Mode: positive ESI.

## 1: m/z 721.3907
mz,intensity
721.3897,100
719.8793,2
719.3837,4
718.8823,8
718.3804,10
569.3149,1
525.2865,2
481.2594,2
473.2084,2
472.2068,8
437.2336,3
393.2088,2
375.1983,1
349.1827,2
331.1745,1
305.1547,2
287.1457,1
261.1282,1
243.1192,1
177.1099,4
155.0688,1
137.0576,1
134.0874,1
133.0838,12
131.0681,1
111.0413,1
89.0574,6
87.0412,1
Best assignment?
Tentative composition C43H53N4O6+. This scan alone may not settle the call. Confidence 0.72. Retention time: 4.0 min.
Peaks: 111.0413 C4H5N3O+•; 131.0681 C6H11O3+; 137.0576 C8H9O2+; 155.0688 C8H11O3+; 243.1192 C12H19O5+; 349.1827 C17H25N4O4+; 375.1983 C19H27N4O4+; 393.2088 C19H29N4O5+; 437.2336 C21H33N4O6+; 472.2068 C29H30NO5+; 481.2594 C35H33N2+; 525.2865 C37H37N2O+ (C6H16N2O5 lost)

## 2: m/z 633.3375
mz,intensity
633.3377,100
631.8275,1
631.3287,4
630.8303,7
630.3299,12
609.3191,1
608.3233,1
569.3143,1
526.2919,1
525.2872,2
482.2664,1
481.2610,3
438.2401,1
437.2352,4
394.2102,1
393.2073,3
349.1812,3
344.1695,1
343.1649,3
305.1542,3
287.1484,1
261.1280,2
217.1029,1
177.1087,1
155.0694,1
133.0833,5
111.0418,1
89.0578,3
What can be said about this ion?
Fragments with one fitting formula: 155.0694 C8H11O3+, 89.0578 C4H9O2+. Retention time: 3.8 min.

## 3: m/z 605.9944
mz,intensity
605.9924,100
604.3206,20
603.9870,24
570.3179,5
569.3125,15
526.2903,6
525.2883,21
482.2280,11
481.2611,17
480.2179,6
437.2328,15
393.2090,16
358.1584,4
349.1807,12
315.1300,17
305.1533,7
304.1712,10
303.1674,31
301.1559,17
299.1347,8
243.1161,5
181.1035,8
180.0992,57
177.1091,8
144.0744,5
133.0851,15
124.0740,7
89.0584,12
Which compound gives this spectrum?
Fragments with one fitting formula: 144.0744 C5H10N3O2+, 133.0851 C6H13O3+, 89.0584 C4H9O2+. Retention time: 4.2 min.

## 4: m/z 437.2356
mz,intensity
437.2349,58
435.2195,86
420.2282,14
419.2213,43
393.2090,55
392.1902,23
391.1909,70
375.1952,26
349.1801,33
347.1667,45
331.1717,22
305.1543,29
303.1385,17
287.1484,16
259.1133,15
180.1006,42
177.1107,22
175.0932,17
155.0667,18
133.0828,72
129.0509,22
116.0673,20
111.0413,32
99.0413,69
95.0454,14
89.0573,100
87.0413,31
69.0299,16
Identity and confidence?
Precursor loses H2O to 419.2213, C2H6O to 391.1909. Retention time: 3.7 min.

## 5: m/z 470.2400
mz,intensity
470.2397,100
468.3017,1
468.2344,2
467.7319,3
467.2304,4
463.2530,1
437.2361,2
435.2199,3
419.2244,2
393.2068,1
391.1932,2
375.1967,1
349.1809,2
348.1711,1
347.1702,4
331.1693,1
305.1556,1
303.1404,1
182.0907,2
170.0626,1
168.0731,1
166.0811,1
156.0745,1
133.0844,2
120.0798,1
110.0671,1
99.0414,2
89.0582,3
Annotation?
Fragments with one fitting formula: 156.0745 C6H10N3O2+, 120.0798 C8H10N+, 89.0582 C4H9O2+. Retention time: 3.7 min.

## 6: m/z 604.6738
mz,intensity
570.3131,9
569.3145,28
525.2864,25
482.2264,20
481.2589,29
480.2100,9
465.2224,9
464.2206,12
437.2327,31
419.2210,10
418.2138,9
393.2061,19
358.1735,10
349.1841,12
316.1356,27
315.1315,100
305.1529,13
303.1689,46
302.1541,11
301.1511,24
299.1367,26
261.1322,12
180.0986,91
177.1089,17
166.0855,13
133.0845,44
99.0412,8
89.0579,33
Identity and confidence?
Fragments with one fitting formula: 133.0845 C6H13O3+, 89.0579 C4H9O2+. Retention time: 4.2 min.

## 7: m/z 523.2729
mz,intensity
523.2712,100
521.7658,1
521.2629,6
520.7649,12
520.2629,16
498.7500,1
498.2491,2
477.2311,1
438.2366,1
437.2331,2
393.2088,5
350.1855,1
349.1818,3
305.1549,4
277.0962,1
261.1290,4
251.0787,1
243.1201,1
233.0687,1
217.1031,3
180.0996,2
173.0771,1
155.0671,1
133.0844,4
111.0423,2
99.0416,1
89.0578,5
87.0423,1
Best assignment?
Fragments with one fitting formula: 89.0578 C4H9O2+, 87.0423 C4H7O2+. Retention time: 3.6 min.

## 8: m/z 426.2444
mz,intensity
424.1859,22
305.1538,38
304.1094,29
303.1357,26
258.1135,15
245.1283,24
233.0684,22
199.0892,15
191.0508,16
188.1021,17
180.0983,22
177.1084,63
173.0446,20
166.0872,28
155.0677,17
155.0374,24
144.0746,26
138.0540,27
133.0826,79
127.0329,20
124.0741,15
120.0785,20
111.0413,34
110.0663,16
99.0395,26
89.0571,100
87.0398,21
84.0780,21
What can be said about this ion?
Fragments with one fitting formula: 144.0746 C5H10N3O2+, 138.0540 C7H8NO2+, 120.0785 C8H10N+. Retention time: 3.7 min.

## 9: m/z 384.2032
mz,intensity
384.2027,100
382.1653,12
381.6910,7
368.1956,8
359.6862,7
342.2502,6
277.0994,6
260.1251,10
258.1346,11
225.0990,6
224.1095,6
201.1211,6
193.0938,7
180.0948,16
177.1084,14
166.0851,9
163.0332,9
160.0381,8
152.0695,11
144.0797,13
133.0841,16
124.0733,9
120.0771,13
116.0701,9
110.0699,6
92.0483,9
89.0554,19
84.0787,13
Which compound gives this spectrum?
Tentative composition C23H27N3NaO+. This scan alone may not settle the call. Retention time: 3.6 min.

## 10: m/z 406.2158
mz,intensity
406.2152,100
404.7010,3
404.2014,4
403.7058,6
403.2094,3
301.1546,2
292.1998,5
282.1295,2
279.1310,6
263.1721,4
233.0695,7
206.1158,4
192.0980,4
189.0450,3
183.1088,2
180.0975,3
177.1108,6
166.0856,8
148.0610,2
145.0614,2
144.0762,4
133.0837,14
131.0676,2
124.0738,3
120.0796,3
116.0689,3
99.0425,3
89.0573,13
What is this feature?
Fragments with one fitting formula: 120.0796 C8H10N+, 116.0689 C5H10NO2+. Retention time: 3.7 min.

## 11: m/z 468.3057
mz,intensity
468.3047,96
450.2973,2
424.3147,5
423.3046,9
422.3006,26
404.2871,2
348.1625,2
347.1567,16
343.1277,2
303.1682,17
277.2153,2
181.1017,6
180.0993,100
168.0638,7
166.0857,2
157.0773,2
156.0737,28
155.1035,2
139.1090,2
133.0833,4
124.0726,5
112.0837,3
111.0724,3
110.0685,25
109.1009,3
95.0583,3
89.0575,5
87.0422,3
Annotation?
Tentative composition C24H42N3O6+. This scan alone may not settle the call. Retention time: 4.0 min.

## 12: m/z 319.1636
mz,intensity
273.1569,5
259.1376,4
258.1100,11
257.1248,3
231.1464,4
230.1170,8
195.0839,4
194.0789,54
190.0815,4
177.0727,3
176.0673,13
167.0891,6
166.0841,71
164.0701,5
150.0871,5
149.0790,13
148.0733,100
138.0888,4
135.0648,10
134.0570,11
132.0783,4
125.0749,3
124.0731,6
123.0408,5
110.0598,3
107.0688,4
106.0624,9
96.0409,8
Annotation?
C17H23N2O4+; most likely C17H22N2O4 as [M+H]+. No structure assigned. Confidence 0.86. Retention time: 3.8 min.
Peaks: 148.0733 C9H10NO+ (C8H13NO3 lost); 166.0841 C9H12NO2+ (C8H11NO2 lost); 194.0789 C10H12NO3+ (C7H11NO lost); 231.1464 C14H19N2O+ (C3H4O3 lost); 258.1100 C15H16NO3+ (C2H7NO lost); 273.1569 C16H21N2O2+ (CH2O2 lost)

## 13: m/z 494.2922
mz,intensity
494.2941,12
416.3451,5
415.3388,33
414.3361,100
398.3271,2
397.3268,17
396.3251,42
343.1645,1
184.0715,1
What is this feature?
Tentative composition C27H44NO5S+. This scan alone may not settle the call. Retention time: 4.2 min.

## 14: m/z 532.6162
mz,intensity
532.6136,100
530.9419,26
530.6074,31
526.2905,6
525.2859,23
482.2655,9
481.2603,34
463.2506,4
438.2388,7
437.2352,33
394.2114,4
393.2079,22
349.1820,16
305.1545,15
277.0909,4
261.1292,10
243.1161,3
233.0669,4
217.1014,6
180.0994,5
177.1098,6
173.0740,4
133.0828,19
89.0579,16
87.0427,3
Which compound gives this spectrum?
Fragments with one fitting formula: 89.0579 C4H9O2+, 87.0427 C4H7O2+. Retention time: 4.1 min.

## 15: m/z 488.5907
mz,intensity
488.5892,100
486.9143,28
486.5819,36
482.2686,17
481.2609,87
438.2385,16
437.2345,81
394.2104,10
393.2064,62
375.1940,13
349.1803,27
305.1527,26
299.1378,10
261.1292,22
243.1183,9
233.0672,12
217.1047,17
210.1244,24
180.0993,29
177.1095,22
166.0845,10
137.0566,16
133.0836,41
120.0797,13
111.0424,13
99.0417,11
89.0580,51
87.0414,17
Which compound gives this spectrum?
Fragments with one fitting formula: 120.0797 C8H10N+, 89.0580 C4H9O2+. Retention time: 4.0 min.

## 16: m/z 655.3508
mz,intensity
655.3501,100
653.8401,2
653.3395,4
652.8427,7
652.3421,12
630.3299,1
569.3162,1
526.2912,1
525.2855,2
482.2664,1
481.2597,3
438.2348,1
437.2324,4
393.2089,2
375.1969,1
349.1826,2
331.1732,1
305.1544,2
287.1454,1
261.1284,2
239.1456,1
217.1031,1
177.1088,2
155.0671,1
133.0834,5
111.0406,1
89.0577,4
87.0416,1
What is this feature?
Tentative composition C30H55O15+. This scan alone may not settle the call. Retention time: 3.9 min.

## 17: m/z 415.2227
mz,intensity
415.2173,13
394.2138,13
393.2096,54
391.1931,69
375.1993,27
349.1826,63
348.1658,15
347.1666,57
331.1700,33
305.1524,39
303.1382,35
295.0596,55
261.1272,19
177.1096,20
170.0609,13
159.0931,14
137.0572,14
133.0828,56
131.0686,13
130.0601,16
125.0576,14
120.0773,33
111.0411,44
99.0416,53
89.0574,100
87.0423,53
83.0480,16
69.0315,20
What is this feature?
Tentative composition C23H31N2O5+. This scan alone may not settle the call. Retention time: 3.6 min.

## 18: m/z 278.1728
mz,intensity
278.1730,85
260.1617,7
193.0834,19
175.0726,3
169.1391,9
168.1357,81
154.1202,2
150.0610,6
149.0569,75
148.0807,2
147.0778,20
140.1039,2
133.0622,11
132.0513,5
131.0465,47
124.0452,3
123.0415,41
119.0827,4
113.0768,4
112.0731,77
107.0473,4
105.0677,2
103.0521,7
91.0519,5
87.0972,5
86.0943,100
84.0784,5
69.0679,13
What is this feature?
Tentative composition C16H24NO3+. This scan alone may not settle the call. Some main peaks are unassigned, so the spectrum may be mixed. Retention time: 4.3 min.

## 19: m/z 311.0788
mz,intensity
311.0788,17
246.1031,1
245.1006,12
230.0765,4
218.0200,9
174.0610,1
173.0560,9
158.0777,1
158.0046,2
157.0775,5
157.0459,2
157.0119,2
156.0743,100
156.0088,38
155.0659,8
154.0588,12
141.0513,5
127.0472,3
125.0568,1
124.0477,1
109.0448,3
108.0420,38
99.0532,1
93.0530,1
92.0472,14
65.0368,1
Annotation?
[M+H]+ of C12H14N4O4S, probably Sulfadimethoxine, COc1cc(NS(=O)(=O)c2ccc(N)cc2)nc(OC)n1. Class: Benzene and substituted derivatives. Confidence 0.79. Retention time: 3.8 min.
Structure candidates for C12H14N4O4S [M+H]+, most likely first: Sulfadimethoxine, COc1cc(NS(=O)(=O)c2ccc(N)cc2)nc(OC)n1 0.79; sulphamoprine, COc1cc(OC)nc(NS(=O)(=O)c2ccc(N)cc2)n1 0.09; Sulfadoxine, COc1ncnc(NS(=O)(=O)c2ccc(N)cc2)c1OC 0.05; not listed 0.07
Peaks: 108.0420 C4H4N4+•; 154.0588 C6H8N3O2+ (*Nc1cc(OC)nc(OC)n1); 156.0088 C6H6NO2S+ (*S(=O)(=O)c1ccc(N)cc1); 156.0743 C6H10N3O2+ (*Nc1cc(OC)nc(OC)n1); 218.0200 C6H8N3O4S+ (*S(=O)(=O)Nc1cc(OC)nc(OC)n1); 245.1006 C12H13N4O2+ (H2O2S lost); 311.0788 C12H15N4O4S+ precursor

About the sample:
Species: Homo sapiens
Acquired on: maXis
Study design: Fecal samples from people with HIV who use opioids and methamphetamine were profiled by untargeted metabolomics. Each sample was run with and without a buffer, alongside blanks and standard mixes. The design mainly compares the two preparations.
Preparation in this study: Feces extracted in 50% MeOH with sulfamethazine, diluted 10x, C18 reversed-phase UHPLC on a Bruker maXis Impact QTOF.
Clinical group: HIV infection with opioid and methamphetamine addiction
Treatment: no buffer
Method: C18 RP-UHPLC, Bruker maXis Impact
Extract: 50% methanol
Material: feces
Study: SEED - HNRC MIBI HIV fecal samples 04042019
Tags: CMI, SEED, HIV, fecal, Human
